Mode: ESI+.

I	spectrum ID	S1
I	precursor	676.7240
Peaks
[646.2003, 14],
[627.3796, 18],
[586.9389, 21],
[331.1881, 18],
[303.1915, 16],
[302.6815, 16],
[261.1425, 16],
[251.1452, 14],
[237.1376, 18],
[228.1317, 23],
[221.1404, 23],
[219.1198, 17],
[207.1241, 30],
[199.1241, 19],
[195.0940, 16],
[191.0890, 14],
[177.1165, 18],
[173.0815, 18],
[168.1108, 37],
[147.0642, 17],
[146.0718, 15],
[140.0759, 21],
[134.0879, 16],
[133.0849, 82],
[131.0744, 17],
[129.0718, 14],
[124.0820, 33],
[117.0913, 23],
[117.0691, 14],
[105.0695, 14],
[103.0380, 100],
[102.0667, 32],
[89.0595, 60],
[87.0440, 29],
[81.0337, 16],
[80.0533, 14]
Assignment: Low-mass fragments fit 117.0913 C6H13O2+, 117.0691 C9H9+, 105.0695 C8H9+, 103.0380 C4H7O3+, 89.0595 C4H9O2+, 87.0440 C4H7O2+, 81.0337 C5H5O+. Retention 4.0 min.

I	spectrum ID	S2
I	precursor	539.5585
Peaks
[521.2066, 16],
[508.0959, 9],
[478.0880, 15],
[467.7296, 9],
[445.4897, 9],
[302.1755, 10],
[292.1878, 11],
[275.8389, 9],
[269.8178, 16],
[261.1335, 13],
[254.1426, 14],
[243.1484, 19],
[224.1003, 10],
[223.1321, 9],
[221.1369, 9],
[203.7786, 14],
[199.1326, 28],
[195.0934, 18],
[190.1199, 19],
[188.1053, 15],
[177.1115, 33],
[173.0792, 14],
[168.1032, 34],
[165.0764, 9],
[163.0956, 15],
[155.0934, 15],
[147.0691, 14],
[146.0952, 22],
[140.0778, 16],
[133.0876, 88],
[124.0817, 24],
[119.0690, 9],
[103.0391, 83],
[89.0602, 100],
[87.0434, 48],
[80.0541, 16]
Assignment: Low-mass fragments fit 103.0391 C4H7O3+, 89.0602 C4H9O2+, 87.0434 C4H7O2+. Retention 4.0 min.

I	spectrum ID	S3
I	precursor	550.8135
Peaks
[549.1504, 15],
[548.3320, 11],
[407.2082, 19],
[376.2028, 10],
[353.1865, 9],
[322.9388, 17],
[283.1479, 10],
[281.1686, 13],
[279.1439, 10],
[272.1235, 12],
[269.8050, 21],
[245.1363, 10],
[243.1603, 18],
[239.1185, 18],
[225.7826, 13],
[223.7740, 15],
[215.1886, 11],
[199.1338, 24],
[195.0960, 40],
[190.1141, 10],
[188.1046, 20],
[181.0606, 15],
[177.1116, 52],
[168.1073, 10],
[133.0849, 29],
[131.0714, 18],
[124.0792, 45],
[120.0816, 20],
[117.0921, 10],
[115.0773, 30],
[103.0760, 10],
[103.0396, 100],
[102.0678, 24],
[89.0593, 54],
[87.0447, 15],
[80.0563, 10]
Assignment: Low-mass fragments fit 103.0760 C5H11O2+, 103.0396 C4H7O3+, 89.0593 C4H9O2+, 87.0447 C4H7O2+. Retention 4.0 min.

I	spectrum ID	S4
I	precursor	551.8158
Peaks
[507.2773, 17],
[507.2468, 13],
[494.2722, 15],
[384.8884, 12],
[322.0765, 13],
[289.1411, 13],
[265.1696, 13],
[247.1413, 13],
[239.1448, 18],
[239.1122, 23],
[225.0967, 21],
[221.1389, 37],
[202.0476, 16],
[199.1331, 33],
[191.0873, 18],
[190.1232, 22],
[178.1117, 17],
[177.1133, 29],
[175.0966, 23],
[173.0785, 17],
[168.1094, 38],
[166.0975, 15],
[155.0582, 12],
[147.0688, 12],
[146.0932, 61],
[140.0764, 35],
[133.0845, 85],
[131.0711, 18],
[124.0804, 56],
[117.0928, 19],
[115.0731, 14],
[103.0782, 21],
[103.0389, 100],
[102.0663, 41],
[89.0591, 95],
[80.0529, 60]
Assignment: Low-mass fragments fit 103.0389 C4H7O3+, 89.0591 C4H9O2+. Retention 4.1 min.

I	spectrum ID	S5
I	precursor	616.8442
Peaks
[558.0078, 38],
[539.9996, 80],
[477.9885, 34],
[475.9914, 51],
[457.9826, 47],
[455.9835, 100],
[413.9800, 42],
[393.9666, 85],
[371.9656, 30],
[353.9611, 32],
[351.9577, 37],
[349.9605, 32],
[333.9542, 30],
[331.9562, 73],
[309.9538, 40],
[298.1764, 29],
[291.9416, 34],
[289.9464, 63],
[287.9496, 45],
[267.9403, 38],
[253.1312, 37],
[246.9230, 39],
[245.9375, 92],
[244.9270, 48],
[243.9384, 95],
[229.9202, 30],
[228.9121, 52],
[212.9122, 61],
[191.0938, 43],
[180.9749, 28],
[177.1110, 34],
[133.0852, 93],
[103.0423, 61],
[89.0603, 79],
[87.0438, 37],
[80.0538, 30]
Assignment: Reads as inorganic or metal-containing ion. Estimated probability 0.65. Retention 4.1 min.

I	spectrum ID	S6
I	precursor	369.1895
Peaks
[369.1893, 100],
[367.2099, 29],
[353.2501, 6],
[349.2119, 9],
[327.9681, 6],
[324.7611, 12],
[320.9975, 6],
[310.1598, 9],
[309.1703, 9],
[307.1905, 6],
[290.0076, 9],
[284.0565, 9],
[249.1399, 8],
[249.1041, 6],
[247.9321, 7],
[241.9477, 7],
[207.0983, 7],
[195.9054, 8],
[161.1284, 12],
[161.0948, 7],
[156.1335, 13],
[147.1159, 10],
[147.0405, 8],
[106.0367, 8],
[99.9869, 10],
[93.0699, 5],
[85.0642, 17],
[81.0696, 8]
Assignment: Low-mass fragments fit 147.1159 C11H15+, 93.0699 C7H9+, 81.0696 C6H9+. Retention 4.2 min.

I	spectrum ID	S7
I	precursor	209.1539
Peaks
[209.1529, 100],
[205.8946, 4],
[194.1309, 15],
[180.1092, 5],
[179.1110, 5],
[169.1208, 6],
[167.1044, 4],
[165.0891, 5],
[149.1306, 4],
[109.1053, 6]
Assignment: The ion is C13H21O2+. This scan alone may not settle the call. Retention 5.2 min.

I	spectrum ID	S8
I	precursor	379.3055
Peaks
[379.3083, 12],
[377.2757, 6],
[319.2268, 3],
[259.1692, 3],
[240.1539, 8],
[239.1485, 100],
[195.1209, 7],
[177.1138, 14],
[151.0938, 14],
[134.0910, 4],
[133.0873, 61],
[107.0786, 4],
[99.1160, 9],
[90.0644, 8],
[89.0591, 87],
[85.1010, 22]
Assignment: Best ion formula, uncertain: C20H43O6+. Another ion of the same compound would help confirm this. Estimated probability 0.88. Retention 5.8 min.
Assigned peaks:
- 379.3083 precursor
- 239.1485 C10H23O6+
- 99.1160 C7H15+
- 89.0591 C4H9O2+
- 85.1010 C6H13+

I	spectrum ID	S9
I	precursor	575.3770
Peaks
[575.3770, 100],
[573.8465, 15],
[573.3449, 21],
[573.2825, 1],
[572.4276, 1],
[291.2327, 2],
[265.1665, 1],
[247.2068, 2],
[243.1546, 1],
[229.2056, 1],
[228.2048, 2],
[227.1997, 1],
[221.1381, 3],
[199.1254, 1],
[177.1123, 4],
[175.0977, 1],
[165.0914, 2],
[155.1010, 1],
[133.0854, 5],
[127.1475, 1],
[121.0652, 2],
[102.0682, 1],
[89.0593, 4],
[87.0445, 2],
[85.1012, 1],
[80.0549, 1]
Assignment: Low-mass fragments fit 121.0652 C8H9O+, 89.0593 C4H9O2+, 87.0445 C4H7O2+, 85.1012 C6H13+. Retention 6.2 min.

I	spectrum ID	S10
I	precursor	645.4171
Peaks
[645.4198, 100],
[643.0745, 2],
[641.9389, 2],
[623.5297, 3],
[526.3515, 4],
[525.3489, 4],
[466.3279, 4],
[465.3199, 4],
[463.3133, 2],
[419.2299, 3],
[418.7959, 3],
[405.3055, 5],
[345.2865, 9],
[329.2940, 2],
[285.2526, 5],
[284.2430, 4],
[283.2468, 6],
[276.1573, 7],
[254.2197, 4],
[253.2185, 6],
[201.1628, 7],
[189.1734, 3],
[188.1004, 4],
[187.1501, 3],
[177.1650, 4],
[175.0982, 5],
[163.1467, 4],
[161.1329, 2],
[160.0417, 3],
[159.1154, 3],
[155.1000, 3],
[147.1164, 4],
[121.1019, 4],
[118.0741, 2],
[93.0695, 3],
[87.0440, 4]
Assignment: Low-mass fragments fit 161.1329 C12H17+, 147.1164 C11H15+, 121.1019 C9H13+, 93.0695 C7H9+, 87.0440 C4H7O2+. Retention 6.6 min.

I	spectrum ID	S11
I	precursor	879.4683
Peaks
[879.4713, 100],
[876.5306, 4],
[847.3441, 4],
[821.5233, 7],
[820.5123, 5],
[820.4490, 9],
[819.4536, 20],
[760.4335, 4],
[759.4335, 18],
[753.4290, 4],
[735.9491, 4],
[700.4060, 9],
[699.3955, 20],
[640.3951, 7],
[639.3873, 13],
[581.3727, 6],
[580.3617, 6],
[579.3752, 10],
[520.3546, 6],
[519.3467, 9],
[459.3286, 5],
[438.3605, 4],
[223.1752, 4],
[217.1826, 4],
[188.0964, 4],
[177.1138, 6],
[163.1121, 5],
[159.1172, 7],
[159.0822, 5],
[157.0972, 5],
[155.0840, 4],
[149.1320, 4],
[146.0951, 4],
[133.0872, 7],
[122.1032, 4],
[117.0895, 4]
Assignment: Low-mass fragments fit 163.1121 C11H15O+, 159.1172 C12H15+, 149.1320 C11H17+. Retention 7.0 min.

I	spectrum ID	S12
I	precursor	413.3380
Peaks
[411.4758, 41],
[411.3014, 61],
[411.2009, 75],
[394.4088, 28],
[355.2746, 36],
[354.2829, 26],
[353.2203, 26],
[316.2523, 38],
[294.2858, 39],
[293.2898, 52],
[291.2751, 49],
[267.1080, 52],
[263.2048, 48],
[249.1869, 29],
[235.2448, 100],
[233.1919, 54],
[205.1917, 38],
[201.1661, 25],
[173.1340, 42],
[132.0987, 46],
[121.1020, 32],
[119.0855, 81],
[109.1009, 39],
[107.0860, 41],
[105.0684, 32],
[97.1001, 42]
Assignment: Low-mass fragments fit 119.0855 C9H11+, 109.1009 C8H13+, 107.0860 C8H11+, 97.1001 C7H13+. Retention 7.3 min.

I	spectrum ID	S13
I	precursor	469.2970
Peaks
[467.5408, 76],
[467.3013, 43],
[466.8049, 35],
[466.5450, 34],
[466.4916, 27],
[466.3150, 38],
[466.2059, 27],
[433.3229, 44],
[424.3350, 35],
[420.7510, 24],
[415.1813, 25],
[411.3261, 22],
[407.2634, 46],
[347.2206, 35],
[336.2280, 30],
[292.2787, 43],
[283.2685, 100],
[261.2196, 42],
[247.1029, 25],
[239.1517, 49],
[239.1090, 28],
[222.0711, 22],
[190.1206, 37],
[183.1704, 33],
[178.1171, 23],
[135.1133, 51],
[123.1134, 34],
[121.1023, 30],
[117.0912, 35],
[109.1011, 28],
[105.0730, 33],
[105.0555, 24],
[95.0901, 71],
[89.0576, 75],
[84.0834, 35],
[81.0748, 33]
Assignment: Low-mass fragments fit 117.0912 C6H13O2+, 109.1011 C8H13+. Retention 7.3 min.

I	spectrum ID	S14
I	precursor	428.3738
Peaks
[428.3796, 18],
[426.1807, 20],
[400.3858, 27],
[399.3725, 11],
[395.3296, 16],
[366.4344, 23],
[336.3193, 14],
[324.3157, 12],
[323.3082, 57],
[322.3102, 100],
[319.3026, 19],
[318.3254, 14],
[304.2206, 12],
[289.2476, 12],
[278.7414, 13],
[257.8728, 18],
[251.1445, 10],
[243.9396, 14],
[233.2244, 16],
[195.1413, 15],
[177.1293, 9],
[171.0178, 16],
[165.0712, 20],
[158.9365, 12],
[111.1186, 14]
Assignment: Best ion formula, uncertain: C25H50NO4+. Retention 7.4 min.

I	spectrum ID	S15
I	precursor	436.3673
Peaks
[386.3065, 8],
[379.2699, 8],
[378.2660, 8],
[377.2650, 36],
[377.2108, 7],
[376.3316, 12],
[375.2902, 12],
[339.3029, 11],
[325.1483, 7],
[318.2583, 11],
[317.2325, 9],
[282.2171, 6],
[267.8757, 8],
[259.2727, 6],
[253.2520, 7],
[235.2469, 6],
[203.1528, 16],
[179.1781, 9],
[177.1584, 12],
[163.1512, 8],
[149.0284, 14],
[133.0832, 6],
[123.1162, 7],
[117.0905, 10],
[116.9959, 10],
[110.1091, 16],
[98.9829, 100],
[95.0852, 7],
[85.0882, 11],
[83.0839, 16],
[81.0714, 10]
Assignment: Low-mass fragments fit 123.1162 C9H15+, 95.0852 C7H11+. Retention 7.4 min.

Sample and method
Organism or sample type: Homo sapiens
Acquired on: maXis impact HD
Extract: 90% ethanol-water
Material: stool (fecal swab)
Method: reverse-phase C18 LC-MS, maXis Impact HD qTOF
Title: American Gut Phase 1 - Metabolomics
Repository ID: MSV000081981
